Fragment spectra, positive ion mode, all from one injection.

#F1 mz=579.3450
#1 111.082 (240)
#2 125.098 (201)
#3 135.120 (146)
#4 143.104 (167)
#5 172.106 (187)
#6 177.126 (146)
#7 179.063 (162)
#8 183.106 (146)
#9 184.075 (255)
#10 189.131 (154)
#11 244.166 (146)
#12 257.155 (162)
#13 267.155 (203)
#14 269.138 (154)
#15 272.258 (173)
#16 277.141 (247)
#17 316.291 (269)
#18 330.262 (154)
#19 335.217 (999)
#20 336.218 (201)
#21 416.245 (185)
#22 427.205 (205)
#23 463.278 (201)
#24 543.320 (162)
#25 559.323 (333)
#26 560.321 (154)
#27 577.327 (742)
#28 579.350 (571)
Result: Fragments with one fitting formula: 111.082 C7H11O+. Retention 293 s.

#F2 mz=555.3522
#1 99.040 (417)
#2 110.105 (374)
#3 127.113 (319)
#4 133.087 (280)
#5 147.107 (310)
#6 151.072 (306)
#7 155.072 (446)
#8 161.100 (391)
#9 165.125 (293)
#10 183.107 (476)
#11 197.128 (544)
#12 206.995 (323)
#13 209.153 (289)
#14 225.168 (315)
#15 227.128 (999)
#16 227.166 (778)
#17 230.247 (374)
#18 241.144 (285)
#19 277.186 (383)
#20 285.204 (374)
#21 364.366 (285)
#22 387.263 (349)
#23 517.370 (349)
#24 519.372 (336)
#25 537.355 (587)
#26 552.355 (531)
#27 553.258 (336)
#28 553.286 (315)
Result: Fragments with one fitting formula: 127.113 C8H15O+. Retention 310 s.

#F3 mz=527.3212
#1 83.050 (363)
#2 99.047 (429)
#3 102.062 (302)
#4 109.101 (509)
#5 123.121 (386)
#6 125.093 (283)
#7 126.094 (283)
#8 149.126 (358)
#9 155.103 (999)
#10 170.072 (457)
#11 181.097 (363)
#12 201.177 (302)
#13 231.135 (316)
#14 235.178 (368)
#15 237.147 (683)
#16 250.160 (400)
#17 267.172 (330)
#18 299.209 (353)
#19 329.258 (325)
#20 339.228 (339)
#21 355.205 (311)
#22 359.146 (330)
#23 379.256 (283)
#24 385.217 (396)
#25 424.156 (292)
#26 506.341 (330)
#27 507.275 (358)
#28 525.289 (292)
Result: Fragments with one fitting formula: 109.101 C8H13+, 83.050 C5H7O+. Retention 319 s.

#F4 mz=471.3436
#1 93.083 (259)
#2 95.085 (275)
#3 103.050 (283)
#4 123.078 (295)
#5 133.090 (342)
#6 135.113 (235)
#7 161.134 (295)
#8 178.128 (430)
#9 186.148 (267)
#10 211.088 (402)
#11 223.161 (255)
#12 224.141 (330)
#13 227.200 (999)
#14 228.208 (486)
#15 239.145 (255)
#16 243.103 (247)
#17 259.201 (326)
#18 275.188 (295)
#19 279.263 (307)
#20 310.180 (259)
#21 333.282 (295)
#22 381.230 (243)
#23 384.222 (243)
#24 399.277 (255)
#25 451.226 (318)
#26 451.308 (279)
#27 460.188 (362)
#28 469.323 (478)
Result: Tentative composition C28H48NaO4+. This ion alone may not settle the call. Some main peaks are unassigned, so the spectrum may be mixed. Retention 376 s.

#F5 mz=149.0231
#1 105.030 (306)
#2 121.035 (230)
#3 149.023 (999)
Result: Tentative composition C8H5O3+. This scan alone may not settle the call. Retention 383 s.

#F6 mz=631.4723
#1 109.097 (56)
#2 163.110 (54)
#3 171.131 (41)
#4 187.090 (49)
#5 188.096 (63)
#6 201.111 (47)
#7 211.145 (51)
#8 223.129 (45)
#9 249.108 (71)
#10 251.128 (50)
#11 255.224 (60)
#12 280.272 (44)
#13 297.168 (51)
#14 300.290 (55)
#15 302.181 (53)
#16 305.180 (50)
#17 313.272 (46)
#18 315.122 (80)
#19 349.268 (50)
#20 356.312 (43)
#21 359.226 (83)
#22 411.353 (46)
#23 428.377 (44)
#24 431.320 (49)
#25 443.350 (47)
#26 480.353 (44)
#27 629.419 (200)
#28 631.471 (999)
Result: No annotation. Retention 481 s.

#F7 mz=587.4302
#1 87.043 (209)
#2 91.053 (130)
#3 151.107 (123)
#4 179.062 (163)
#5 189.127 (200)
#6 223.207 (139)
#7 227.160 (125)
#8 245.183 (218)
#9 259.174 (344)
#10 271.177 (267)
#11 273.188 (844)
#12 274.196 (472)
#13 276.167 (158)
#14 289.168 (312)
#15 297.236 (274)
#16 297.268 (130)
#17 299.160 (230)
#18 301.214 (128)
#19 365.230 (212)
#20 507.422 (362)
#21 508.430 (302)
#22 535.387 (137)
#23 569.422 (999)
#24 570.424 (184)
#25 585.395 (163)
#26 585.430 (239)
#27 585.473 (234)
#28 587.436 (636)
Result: Losses from the precursor: H2O to 569.422. Fragments with one fitting formula: 87.043 C4H7O2+. Retention 490 s.

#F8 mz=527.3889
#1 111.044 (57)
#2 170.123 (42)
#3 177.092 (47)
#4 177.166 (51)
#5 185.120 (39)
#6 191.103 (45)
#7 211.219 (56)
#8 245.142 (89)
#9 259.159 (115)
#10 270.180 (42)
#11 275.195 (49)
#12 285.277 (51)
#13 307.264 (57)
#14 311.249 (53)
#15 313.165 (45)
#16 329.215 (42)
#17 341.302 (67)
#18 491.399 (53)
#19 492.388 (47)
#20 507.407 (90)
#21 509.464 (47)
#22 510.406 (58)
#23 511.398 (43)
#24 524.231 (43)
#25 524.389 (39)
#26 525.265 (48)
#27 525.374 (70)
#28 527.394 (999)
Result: No annotation. Retention 495 s.

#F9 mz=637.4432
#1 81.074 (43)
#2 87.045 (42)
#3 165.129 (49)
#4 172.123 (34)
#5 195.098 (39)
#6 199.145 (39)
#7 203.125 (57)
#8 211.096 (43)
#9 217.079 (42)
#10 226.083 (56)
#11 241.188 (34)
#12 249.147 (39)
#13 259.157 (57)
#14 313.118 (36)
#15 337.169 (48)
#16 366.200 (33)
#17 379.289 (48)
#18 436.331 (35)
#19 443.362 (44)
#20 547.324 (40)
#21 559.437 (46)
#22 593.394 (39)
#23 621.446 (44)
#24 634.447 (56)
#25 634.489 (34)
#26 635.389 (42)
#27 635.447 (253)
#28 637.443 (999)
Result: Fragments with one fitting formula: 165.129 C11H17O+, 87.045 C4H7O2+. Retention 502 s.

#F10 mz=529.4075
#1 91.053 (51)
#2 97.100 (57) [C7H13+]
#3 107.085 (85) [C8H11+]
#4 126.102 (62)
#5 127.144 (55)
#6 135.076 (58)
#7 135.114 (61)
#8 167.111 (59)
#9 175.115 (53)
#10 181.130 (56)
#11 189.114 (53)
#12 209.116 (131) [C12H17O3+]
#13 216.159 (50)
#14 217.142 (191) [C11H21O4+]
#15 218.145 (119)
#16 227.128 (90) [C12H19O4+]
#17 259.156 (53) [C13H23O5+]
#18 273.169 (684) [C14H25O5+]
#19 274.171 (159)
#20 313.274 (999) [C19H37O3+]
#21 314.275 (368)
#22 331.286 (62) [C19H39O4+ (loss of C11H18O3)]
#23 387.274 (52) [C21H39O6+ (loss of C9H18O)]
#24 493.384 (150) [C30H53O5+ (loss of 2 H2O)]
#25 511.400 (772) [C30H55O6+ (loss of H2O)]
#26 512.411 (275)
#27 526.420 (52)
#28 527.275 (52)
Result: Tentative composition C30H57O7+. Retention 519 s.

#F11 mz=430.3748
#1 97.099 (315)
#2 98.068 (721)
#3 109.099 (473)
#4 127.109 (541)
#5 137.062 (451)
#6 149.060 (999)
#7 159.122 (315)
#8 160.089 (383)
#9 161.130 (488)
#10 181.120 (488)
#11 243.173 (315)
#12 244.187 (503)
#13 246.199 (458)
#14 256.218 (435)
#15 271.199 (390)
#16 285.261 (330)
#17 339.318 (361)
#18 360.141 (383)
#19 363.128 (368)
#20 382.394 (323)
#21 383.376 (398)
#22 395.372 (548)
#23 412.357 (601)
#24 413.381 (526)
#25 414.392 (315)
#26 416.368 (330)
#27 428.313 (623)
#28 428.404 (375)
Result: Tentative composition C29H49O2+. What was isolated is the M+1 isotope of that ion. Retention 520 s.

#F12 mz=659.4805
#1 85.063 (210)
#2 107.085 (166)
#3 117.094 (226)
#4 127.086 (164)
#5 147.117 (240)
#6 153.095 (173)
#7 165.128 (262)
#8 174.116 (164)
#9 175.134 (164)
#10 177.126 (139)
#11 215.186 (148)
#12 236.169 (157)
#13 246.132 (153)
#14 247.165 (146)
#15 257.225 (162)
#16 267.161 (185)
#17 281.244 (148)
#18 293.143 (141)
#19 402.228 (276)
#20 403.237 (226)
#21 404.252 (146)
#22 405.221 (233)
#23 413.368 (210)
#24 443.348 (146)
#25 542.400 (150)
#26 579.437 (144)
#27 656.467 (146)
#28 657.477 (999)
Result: Fragments with one fitting formula: 165.128 C11H17O+, 147.117 C11H15+, 107.085 C8H11+. Retention 521 s.

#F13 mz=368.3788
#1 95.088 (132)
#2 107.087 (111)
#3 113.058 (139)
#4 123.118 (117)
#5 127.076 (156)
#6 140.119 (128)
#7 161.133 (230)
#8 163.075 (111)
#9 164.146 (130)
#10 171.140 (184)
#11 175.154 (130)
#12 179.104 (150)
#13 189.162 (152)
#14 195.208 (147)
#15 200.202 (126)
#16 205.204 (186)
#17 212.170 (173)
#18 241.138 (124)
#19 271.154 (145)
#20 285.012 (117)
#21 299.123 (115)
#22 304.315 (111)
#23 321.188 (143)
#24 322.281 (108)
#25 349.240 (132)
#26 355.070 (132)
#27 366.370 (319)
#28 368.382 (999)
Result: Fragments with one fitting formula: 161.133 C12H17+, 123.118 C9H15+. Retention 535 s.

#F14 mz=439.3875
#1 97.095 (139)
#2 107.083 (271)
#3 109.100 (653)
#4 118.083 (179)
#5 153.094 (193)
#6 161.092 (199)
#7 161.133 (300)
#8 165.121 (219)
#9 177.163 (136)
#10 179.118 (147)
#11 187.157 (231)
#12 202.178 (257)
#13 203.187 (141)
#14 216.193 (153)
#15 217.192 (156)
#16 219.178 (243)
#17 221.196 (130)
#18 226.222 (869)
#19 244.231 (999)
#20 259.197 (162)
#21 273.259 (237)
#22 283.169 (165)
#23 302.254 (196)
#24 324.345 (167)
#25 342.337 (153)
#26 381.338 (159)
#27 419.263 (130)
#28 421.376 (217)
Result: Losses from the precursor: H2O to 421.376. Fragments with one fitting formula: 161.133 C12H17+. Retention 536 s.

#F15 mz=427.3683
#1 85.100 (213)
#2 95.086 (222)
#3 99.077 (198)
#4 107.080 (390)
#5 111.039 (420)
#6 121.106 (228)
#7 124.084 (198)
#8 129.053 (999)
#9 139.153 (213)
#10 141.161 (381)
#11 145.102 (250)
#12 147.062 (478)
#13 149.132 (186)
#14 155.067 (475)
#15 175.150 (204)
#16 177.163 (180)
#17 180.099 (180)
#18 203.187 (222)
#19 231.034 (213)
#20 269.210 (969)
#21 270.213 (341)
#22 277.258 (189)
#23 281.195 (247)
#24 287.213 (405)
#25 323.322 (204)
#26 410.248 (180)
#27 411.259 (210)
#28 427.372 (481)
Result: Fragments with one fitting formula: 149.132 C11H17+, 145.102 C11H13+, 107.080 C3H11N2O2+, 95.086 C7H11+, 85.100 C6H13+. Retention 548 s.

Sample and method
Species: Homo sapiens
MS platform: maXis
Preparation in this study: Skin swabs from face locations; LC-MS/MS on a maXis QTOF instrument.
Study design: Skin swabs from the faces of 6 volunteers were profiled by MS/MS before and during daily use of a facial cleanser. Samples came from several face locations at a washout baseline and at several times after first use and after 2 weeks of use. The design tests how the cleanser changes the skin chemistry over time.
Material: facial skin swab
Time: day 1, 8 hours after first use
Treatment: Colgate facial cleanser
Dataset: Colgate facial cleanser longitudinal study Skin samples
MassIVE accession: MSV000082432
